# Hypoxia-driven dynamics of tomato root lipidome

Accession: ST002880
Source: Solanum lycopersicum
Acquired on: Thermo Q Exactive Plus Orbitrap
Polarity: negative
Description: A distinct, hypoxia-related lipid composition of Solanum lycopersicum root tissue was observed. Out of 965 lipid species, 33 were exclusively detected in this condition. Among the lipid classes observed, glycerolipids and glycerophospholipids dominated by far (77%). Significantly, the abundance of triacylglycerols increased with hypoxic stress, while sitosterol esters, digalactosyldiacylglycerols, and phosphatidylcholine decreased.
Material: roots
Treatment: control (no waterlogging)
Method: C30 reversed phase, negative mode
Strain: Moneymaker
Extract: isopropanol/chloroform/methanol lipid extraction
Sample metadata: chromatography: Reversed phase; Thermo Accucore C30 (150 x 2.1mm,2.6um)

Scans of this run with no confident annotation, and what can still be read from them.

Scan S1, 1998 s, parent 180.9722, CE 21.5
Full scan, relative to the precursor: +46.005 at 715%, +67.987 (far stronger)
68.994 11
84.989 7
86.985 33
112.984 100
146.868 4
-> Likely inorganic or metal-containing ion.

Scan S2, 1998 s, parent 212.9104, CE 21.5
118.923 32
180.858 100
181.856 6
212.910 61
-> Likely inorganic or metal-containing ion. The spectrum may be mixed.

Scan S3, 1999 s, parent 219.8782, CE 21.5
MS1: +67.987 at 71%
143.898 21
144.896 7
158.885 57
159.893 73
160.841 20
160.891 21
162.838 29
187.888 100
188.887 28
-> Likely inorganic or metal-containing ion.

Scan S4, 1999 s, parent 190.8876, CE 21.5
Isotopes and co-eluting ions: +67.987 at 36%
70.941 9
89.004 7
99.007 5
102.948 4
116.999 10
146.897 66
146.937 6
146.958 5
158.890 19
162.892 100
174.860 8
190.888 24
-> Likely inorganic or metal-containing ion.

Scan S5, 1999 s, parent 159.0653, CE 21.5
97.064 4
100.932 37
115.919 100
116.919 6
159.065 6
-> Likely inorganic or metal-containing ion. The spectrum may be mixed.

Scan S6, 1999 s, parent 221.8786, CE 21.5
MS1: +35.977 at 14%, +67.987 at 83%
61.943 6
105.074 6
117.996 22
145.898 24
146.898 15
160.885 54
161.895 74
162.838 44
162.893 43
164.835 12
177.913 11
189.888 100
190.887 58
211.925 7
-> Likely inorganic or metal-containing ion.

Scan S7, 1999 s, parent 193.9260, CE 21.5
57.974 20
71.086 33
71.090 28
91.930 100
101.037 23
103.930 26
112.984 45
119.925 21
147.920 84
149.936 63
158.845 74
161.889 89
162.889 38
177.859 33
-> Likely inorganic or metal-containing ion. The spectrum may be mixed.

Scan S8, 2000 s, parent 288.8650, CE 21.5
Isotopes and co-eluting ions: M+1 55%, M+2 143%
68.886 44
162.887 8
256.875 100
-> Likely inorganic or metal-containing ion.

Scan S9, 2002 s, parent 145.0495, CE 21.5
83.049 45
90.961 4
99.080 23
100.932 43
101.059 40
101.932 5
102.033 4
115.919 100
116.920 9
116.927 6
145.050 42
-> Likely inorganic or metal-containing ion. The spectrum may be mixed.

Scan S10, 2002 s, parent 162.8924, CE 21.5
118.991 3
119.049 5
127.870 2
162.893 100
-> Likely inorganic or metal-containing ion. A better scan would help confirm this. The spectrum may be mixed.

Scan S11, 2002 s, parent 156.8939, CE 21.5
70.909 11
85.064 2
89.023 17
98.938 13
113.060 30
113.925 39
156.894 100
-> Likely inorganic or metal-containing ion. The spectrum may be mixed.

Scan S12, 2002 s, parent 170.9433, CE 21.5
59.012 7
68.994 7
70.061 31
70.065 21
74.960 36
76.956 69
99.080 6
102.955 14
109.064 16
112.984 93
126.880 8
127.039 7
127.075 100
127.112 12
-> Likely inorganic or metal-containing ion. The spectrum may be mixed.

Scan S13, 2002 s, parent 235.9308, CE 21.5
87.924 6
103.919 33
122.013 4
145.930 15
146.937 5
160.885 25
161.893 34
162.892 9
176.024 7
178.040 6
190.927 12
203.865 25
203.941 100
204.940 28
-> Likely inorganic or metal-containing ion. The spectrum may be mixed.

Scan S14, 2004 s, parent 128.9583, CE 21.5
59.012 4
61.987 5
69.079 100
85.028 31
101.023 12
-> Likely inorganic or metal-containing ion. A better scan would help confirm this. The spectrum may be mixed.

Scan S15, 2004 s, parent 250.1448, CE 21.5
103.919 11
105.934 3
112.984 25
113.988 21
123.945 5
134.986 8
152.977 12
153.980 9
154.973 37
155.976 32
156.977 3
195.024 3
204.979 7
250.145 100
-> Likely inorganic or metal-containing ion. The spectrum may be mixed.

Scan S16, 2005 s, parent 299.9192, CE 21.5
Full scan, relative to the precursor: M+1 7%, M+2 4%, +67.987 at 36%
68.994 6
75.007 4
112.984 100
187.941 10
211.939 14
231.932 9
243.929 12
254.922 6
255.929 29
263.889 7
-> Likely inorganic or metal-containing ion.

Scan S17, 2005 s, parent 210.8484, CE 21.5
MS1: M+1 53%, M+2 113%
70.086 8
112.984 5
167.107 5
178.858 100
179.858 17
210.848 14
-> Likely inorganic or metal-containing ion.

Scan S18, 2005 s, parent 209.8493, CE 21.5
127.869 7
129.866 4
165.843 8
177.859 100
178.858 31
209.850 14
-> Likely inorganic or metal-containing ion.

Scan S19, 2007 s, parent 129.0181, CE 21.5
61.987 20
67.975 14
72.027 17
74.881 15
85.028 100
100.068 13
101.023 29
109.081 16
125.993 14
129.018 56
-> Likely inorganic or metal-containing ion. A better scan would help confirm this.

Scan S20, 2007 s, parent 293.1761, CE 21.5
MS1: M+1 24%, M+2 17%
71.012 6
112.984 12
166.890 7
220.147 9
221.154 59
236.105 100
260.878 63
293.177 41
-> C17H25O4-; most likely C17H26O4 as [M-H]-. No structure assigned. A better scan would help confirm this.
Fragment ions: 221.154 C14H21O2- (C3H4O2 lost); 236.105 C13H16O4-•; 293.177 C17H25O4- (precursor)

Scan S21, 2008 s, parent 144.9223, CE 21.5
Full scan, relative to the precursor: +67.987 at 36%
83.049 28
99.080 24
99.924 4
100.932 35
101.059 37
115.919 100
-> Likely inorganic or metal-containing ion.

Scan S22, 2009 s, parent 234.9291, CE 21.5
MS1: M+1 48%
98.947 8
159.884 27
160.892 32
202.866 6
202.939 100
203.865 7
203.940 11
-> Likely inorganic or metal-containing ion.

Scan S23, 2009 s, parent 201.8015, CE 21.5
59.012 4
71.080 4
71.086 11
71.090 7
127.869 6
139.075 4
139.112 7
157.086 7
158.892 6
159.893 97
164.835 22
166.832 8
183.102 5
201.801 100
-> Likely inorganic or metal-containing ion. The spectrum may be mixed.

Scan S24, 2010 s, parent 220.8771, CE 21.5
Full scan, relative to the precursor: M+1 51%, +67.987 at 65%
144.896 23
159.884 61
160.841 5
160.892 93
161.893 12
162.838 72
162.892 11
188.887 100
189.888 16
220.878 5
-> Likely inorganic or metal-containing ion.

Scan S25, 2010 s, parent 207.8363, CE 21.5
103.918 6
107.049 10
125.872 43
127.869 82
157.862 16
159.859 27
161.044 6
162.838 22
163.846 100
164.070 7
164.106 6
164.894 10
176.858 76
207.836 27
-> Likely inorganic or metal-containing ion. The spectrum may be mixed.

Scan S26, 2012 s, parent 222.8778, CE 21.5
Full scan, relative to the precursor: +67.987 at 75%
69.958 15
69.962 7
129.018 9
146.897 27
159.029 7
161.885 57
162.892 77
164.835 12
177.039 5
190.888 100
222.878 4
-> Likely inorganic or metal-containing ion.

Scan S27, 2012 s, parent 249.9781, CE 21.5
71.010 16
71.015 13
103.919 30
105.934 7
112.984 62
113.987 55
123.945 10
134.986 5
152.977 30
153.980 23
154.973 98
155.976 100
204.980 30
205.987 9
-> Likely inorganic or metal-containing ion. The spectrum may be mixed.

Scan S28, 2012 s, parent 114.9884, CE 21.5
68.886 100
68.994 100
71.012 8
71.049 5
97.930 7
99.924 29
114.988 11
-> Likely inorganic or metal-containing ion. A better scan would help confirm this.

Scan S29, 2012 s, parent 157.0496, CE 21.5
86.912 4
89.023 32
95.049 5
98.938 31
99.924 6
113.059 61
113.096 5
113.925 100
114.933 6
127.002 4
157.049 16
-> Likely inorganic or metal-containing ion. A better scan would help confirm this. The spectrum may be mixed.
